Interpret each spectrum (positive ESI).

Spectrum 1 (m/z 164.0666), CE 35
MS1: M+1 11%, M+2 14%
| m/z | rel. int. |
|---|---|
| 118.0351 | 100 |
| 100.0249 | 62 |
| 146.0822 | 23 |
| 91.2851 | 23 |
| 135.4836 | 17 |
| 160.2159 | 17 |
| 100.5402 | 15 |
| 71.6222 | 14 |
Reads as magnesium adduct ion (MgC6H10N3O+). Retention time: 1335 s.

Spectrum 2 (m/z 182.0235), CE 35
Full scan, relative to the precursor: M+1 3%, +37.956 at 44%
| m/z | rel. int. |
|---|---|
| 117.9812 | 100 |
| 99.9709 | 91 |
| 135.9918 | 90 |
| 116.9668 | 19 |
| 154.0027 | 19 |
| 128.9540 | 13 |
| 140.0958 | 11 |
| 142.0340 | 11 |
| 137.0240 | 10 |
Reads as inorganic or metal-containing ion. Retention time: 1325 s.

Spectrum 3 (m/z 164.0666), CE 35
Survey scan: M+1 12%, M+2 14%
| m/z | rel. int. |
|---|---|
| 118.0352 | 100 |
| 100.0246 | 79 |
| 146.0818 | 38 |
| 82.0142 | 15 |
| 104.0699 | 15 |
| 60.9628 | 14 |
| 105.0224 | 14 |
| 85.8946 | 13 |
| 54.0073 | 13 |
Reads as magnesium adduct ion (MgC6H10N3O+). Retention time: 1311 s.

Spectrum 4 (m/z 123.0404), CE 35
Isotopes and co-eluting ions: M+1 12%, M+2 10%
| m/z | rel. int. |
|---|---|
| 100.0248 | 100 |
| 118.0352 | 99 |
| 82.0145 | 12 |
Reads as magnesium adduct ion (MgC4H7N2O+). Retention time: 1318 s.

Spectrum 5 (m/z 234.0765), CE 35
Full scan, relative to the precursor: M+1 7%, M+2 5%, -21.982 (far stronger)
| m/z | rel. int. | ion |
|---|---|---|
| 144.9930 | 100 | C3H6NaO3S+ |
| 234.0753 | 30 | C7H17NNaO4S+ (precursor) |
| 112.0739 | 14 | C4H11NNaO+ |
| 217.1072 | 13 |  |
| 155.0704 | 10 |  |
| 173.0808 | 8 |  |
| 111.0445 | 6 | C6H7O2+ |
| 117.9369 | 4 |  |
Tentatively C[N+](C)(CCO)CCCS(=O)(=O)[O-] (C7H17NO4S, [M+Na]+). Class: Organic sulfonic acids and derivatives. Retention time: 1311 s.
Chance of each structure for C7H17NO4S [M+Na]+: C[N+](C)(CCO)CCCS(=O)(=O)[O-], p=59% | other, p=41%

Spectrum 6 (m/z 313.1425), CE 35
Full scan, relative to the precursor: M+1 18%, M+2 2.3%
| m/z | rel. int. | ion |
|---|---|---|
| 91.0547 | 100 | C7H7+ |
| 149.0233 | 38 | C8H5O3+ |
| 176.0263 | 7 |  |
| 193.1349 | 6 |  |
[M+H]+ of C19H20O4; probably Benzyl butyl phthalate, CCCCOC(=O)c1ccccc1C(=O)OCc1ccccc1 or a near isomer. Class: Benzene and substituted derivatives. Retention time: 1311 s.
Chance of each structure for C19H20O4 [M+H]+: Benzyl butyl phthalate, CCCCOC(=O)c1ccccc1C(=O)OCc1ccccc1, p=86% | other, p=14%

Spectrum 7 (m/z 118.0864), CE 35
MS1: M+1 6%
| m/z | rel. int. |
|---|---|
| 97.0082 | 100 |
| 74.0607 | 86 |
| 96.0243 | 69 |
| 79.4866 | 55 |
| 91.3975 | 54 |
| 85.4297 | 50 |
Composition C5H12NO2+; not identified further. A better scan would help confirm this. Much of the strong signal is not assigned to this ion. Retention time: 1304 s.

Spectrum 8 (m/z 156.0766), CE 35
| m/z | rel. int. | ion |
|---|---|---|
| 110.0717 | 100 | C5H8N3+ |
| 95.0610 | 29 | C5H7N2+ |
| 156.0771 | 25 | C6H10N3O2+ (precursor) |
| 142.9292 | 21 |  |
| 70.0389 | 19 |  |
| 88.0420 | 17 |  |
Ion C6H10N3O2+, likely [M+H]+ of C6H9N3O2; structure open. The spectrum may be mixed. Retention time: 1318 s.
Chance of each structure for C6H9N3O2 [M+H]+: histidine, NC(Cc1c[nH]cn1)C(=O)O, p=32% | 3-(1-Pyrazolyl)-alanine, NC(Cn1cccn1)C(=O)O, p=10% | other, p=58%

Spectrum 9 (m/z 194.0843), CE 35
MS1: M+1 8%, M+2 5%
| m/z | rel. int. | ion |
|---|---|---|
| 194.0845 | 100 | C7H16NO3S+ (precursor) |
| 72.0814 | 53 | C4H10N+ |
| 123.0111 | 25 | C3H7O3S+ |
| 147.0803 | 10 |  |
| 87.0446 | 10 | C4H7O2+ |
| 135.0437 | 8 |  |
| 141.0213 | 5 |  |
| 71.0736 | 5 |  |
| 120.0458 | 2 |  |
| 50.9703 | 2 |  |
| 56.0254 | 2 |  |
Ion formula probably C7H16NO3S+. Retention time: 1307 s.

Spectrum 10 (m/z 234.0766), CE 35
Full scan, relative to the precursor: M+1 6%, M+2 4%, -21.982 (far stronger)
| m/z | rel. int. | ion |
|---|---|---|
| 144.9929 | 100 | C3H6NaO3S+ |
| 234.0748 | 29 | C7H17NNaO4S+ (precursor) |
| 112.0739 | 17 | C4H11NNaO+ |
| 217.1082 | 16 |  |
| 173.0808 | 14 |  |
| 155.0708 | 11 |  |
| 111.0447 | 7 | C6H7O2+ |
Tentatively C[N+](C)(CCO)CCCS(=O)(=O)[O-] (C7H17NO4S, [M+Na]+). Class: Organic sulfonic acids and derivatives. Retention time: 1335 s.
Chance of each structure for C7H17NO4S [M+Na]+: C[N+](C)(CCO)CCCS(=O)(=O)[O-], p=59% | other, p=41%

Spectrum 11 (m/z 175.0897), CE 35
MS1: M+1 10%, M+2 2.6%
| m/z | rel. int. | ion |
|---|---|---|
| 130.0322 | 100 | C5H8NOS+ |
| 88.0220 | 83 | C3H6NS+ |
| 86.0064 | 6 | C3H4NS+ |
| 103.9400 | 5 |  |
| 58.9974 | 4 |  |
Tentatively N,N-dimethylmorpholine-4-carbothioamide, CN(C)C(=S)N1CCOCC1 (C7H14N2OS, [M+H]+). Retention time: 1300 s.
Chance of each structure for C7H14N2OS [M+H]+: N,N-dimethylmorpholine-4-carbothioamide, CN(C)C(=S)N1CCOCC1, p=59% | other, p=41%

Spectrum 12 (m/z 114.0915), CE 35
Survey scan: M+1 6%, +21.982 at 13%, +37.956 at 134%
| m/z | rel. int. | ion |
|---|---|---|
| 70.0658 | 100 | C4H8N+ |
| 88.0761 | 47 | C4H10NO+ |
| 80.6386 | 17 |  |
| 68.6679 | 17 |  |
| 66.1021 | 16 |  |
| 52.6248 | 16 |  |
| 90.6532 | 16 |  |
| 70.0626 | 15 |  |
| 59.4999 | 15 |  |
| 54.5080 | 14 |  |
Composition C6H12NO+; not identified further. Retention time: 1307 s.
Chance of each structure for C6H13NO2 [M+H-H2O]+: 4-(2-Hydroxyethyl)morpholine, OCCN1CCOCC1, p=26% | other, p=74%

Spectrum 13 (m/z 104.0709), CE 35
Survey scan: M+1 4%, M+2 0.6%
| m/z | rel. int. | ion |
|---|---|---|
| 86.0606 | 100 | C4H8NO+ |
| 104.0708 | 79 | C4H10NO2+ (precursor) |
| 57.0343 | 20 | C3H5O+ |
| 58.0659 | 10 | C3H8N+ |
| 87.0448 | 9 | C4H7O2+ |
| 88.0135 | 6 |  |
| 53.0031 | 6 | C3HO+ |
Tentatively 3-aminoisobutanoic acid, CC(CN)C(=O)O (C4H9NO2, [M+H]+). Retention time: 1321 s.
Chance of each structure for C4H9NO2 [M+H]+: 3-aminoisobutanoic acid, CC(CN)C(=O)O, p=62% | other, p=38%

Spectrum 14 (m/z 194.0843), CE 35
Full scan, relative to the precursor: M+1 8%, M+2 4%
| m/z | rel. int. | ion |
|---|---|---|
| 194.0846 | 100 | C7H16NO3S+ (precursor) |
| 72.0815 | 50 | C4H10N+ |
| 123.0112 | 26 | C3H7O3S+ |
| 147.0803 | 9 |  |
| 87.0446 | 6 | C4H7O2+ |
| 135.0441 | 5 |  |
| 141.0217 | 5 |  |
| 71.0736 | 4 |  |
| 109.1433 | 2 |  |
| 75.9817 | 2 |  |
| 145.0522 | 2 |  |
Ion formula probably C7H16NO3S+. Retention time: 1332 s.

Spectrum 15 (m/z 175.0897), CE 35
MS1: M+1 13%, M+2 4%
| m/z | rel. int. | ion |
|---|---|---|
| 88.0220 | 100 | C3H6NS+ |
| 130.0323 | 98 | C5H8NOS+ |
| 124.1694 | 6 |  |
| 83.9078 | 6 |  |
| 116.1941 | 6 |  |
| 108.2210 | 6 |  |
| 74.4060 | 6 |  |
| 66.1765 | 5 |  |
| 54.8575 | 5 |  |
| 73.8095 | 5 |  |
Ion C7H15N2OS+, likely [M+H]+ of C7H14N2OS; structure open. Retention time: 1325 s.

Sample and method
Source: Mus musculus
Instrument: Thermo Q Exactive Orbitrap
Treatment: 13C-glucose infusion of dam for 3 hours
Material: fetal brain
Health: normal pregnancy (euglycemic)
Time: embryonic day 15
Genotype: wild type dam
Data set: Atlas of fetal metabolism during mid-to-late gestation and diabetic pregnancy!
